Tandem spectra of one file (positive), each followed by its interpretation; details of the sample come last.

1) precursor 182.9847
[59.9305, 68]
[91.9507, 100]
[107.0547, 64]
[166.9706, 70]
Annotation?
Likely inorganic or metal-containing ion. Confidence 0.65. Observed at 32.2 min. CE 53.

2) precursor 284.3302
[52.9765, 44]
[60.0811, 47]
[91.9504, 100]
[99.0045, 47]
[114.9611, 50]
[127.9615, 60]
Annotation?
Best ion formula, uncertain: C19H42N+. Much of the strong signal is not assigned to this ion. Observed at 32.2 min. CE 53.

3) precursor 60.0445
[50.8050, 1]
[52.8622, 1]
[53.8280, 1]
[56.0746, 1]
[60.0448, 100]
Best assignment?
Best ion formula, uncertain: C2H6NO+. Possibly formed in the source. Observed at 32.5 min. CE 53.

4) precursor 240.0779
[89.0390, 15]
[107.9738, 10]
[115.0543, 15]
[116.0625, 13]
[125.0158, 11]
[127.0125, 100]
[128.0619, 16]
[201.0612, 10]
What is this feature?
Best ion formula, uncertain: C12H15ClNO2+. The call may need more than this one scan. Much of the strong signal is not assigned to this ion. The spectrum may be mixed. Observed at 32.5 min. CE 53.

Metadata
Source: Rattus norvegicus
MS platform: Thermo Q Exactive Orbitrap
Preparation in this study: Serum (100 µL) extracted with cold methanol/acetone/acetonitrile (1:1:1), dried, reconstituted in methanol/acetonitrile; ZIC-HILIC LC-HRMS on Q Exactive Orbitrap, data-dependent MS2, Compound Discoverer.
Run details: treatment: vehicle (saline); material: serum; time: 3 weeks treatment; health: control (group housed); chromatography: HILIC; SeQuant ZIC-HILIC (150 x 2.1mm,5um)
Project: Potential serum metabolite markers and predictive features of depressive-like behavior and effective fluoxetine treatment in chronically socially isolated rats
